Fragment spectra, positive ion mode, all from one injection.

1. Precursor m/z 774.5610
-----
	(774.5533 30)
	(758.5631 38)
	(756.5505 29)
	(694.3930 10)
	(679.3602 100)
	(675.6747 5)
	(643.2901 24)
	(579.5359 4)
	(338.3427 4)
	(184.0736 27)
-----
Best ion formula, uncertain: C42H81NO9P+. Retention time: 282 s.

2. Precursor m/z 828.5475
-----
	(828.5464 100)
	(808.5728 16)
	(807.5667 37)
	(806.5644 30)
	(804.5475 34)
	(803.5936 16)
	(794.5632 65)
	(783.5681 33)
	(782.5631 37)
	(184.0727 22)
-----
Composition C46H80NNaO8P+; not identified further. Another ion of the same compound would help confirm this. Retention time: 378 s.

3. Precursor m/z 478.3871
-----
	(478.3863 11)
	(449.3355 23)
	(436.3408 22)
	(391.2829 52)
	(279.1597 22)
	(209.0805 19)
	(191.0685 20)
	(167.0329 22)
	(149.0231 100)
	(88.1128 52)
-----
Best ion formula, uncertain: C29H52NO4+. Estimated probability 0.83. Retention time: 323 s.
Assigned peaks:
m/z 478.3863 precursor
m/z 436.3408 C26H46NO4+ (loss of C3H6)
m/z 391.2829 C24H39O4+ (loss of C5H13N)
m/z 279.1597 C16H23O4+
m/z 209.0805 C11H13O4+
m/z 191.0685 C11H11O3+
m/z 167.0329 C8H7O4+
m/z 149.0231 C8H5O3+
m/z 88.1128 C5H14N+

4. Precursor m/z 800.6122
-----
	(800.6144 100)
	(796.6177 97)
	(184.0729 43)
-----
Best ion formula, uncertain: C45H87NO8P+. Retention time: 452 s.

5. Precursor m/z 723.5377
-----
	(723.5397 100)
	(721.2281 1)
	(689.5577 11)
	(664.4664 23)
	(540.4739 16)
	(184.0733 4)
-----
Tentatively the lipid SM 34:2;O2 (C39H77N2O6P, [M+Na]+). Estimated probability 0.54. Retention time: 334 s.
Assigned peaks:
m/z 723.5397 precursor
m/z 664.4664 C36H68NNaO6P+ (loss of C3H9N)

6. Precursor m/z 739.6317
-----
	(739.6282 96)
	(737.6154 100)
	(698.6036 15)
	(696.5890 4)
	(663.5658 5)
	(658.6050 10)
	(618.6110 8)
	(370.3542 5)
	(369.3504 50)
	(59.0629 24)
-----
Best ion formula, uncertain: C47H83N2O4+. Another ion of the same compound would help confirm this. Retention time: 529 s.

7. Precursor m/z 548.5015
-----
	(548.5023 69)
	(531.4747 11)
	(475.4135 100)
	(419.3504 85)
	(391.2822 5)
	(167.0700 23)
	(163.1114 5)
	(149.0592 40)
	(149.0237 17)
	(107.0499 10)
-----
Likely Irganox 1076, CCCCCCCCCCCCCCCCCCOC(=O)CCc1cc(C(C)(C)C)c(O)c(C(C)(C)C)c1 or a close isomer (C35H62O3, [M+NH4]+). Class: Fatty Acyls. Estimated probability 0.77. Retention time: 491 s.
Possible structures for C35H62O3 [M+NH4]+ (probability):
Irganox 1076, CCCCCCCCCCCCCCCCCCOC(=O)CCc1cc(C(C)(C)C)c(O)c(C(C)(C)C)c1, p=77%
octadecyl 3-(2,3-ditert-butyl-4-hydroxyphenyl)propanoate, CCCCCCCCCCCCCCCCCCOC(=O)CCc1ccc(O)c(C(C)(C)C)c1C(C)(C)C, p=3%
other, p=20%
Assigned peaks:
m/z 548.5023 precursor
m/z 531.4747 C35H63O3+ (loss of NH3)
m/z 475.4135 C31H55O3+ (loss of C4H11N)
m/z 419.3504 C27H47O3+
m/z 167.0700 C9H11O3+
m/z 163.1114 C11H15O+
m/z 149.0592 C9H9O2+
m/z 107.0499 C7H7O+

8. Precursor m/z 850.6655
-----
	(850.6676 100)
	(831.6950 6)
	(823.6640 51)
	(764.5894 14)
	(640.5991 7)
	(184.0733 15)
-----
Best ion formula, uncertain: C50H93NO7P+. Retention time: 498 s.

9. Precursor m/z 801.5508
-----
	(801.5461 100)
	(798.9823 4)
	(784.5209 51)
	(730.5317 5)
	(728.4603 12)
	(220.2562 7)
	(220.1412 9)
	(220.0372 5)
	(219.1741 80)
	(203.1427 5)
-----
Tentatively Irganox 3114, CC(C)(C)c1cc(Cn2c(=O)n(Cc3cc(C(C)(C)C)c(O)c(C(C)(C)C)c3)c(=O)n(Cc3cc(C(C)(C)C)c(O)c(C(C)(C)C)c3)c2=O)cc(C(C)(C)C)c1O (C48H69N3O6, [M+NH4]+). Estimated probability 0.66. Retention time: 342 s.
Possible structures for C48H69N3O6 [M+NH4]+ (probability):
Irganox 3114, CC(C)(C)c1cc(Cn2c(=O)n(Cc3cc(C(C)(C)C)c(O)c(C(C)(C)C)c3)c(=O)n(Cc3cc(C(C)(C)C)c(O)c(C(C)(C)C)c3)c2=O)cc(C(C)(C)C)c1O, p=66%
other, p=34%
Assigned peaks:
m/z 801.5461 precursor
m/z 784.5209 C48H70N3O6+ (loss of NH3)
m/z 728.4603 C44H62N3O6+ (loss of C4H11N)
m/z 219.1741 C15H23O+
m/z 203.1427 C14H19O+

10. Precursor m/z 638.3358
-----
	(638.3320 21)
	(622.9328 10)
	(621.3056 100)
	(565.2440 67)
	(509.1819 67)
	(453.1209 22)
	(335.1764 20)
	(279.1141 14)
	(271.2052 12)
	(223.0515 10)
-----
Best ion formula, uncertain: C33H54NO7P2+. Estimated probability 0.59. Retention time: 295 s.
Possible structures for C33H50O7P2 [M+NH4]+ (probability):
CC(C)(C)c1ccc(OP2OCC3(CO2)COP(=O)(Oc2ccc(C(C)(C)C)cc2C(C)(C)C)OC3)c(C(C)(C)C)c1, p=39%
other, p=61%
Assigned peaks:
m/z 638.3320 precursor
m/z 621.3056 C33H51O7P2+ (loss of NH3)
m/z 565.2440 C29H43O7P2+ (loss of C4H11N)
m/z 509.1819 C25H35O7P2+
m/z 453.1209 C21H27O7P2+
m/z 279.1141 C15H20O3P+
m/z 271.2052 C19H27O+
m/z 223.0515 C11H12O3P+

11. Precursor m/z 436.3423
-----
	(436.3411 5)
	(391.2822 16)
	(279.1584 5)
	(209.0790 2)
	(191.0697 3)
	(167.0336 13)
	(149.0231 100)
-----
C26H46NO4+; most likely C26H42O4 as [M+NH4]+. No structure assigned. Class: Benzene and substituted derivatives. This scan alone may not settle the call. Estimated probability 0.86. Retention time: 323 s.
Assigned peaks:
m/z 436.3411 precursor
m/z 391.2822 C24H39O4+ (loss of C2H7N)
m/z 279.1584 C16H23O4+
m/z 167.0336 C8H7O4+
m/z 149.0231 C8H5O3+

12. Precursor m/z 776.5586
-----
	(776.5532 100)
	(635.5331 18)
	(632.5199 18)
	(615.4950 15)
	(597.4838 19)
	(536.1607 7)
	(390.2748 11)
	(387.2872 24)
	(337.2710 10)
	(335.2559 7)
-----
Best ion formula, uncertain: C45H79NO7P+. Estimated probability 0.78. Retention time: 419 s.
Assigned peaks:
m/z 776.5532 precursor
m/z 390.2748 C20H41NO4P+
m/z 387.2872 C25H39O3+
m/z 337.2710 C21H37O3+
m/z 335.2559 C21H35O3+

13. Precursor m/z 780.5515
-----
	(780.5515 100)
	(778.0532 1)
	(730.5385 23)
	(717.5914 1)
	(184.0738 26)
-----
C44H79NO8P+; most likely C44H78NO8P as [M+H]+. No structure assigned. Estimated probability 0.81. Retention time: 352 s.
Assigned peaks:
m/z 780.5515 precursor
m/z 730.5385 C40H77NO8P+ (loss of C4H2)
m/z 184.0738 C5H15NO4P+

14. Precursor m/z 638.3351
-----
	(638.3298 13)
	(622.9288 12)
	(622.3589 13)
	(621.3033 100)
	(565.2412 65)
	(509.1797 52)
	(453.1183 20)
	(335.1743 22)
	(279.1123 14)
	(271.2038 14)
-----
Best ion formula, uncertain: C33H54NO7P2+. Another ion of the same compound would help confirm this. Retention time: 284 s.

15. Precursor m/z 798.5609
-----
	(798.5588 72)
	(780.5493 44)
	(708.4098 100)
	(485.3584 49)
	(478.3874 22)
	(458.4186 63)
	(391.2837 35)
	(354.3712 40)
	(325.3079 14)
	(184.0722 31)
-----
Best ion formula, uncertain: C44H81NO9P+. Estimated probability 0.74. Retention time: 307 s.
Assigned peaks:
m/z 798.5588 precursor
m/z 780.5493 C44H79NO8P+ (loss of H2O)
m/z 478.3874 C29H52NO4+
m/z 458.4186 C27H56NO4+
m/z 391.2837 C24H39O4+
m/z 354.3712 C23H48NO+
m/z 325.3079 C21H41O2+
m/z 184.0722 C5H15NO4P+

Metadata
Run type: pooled QC
Study: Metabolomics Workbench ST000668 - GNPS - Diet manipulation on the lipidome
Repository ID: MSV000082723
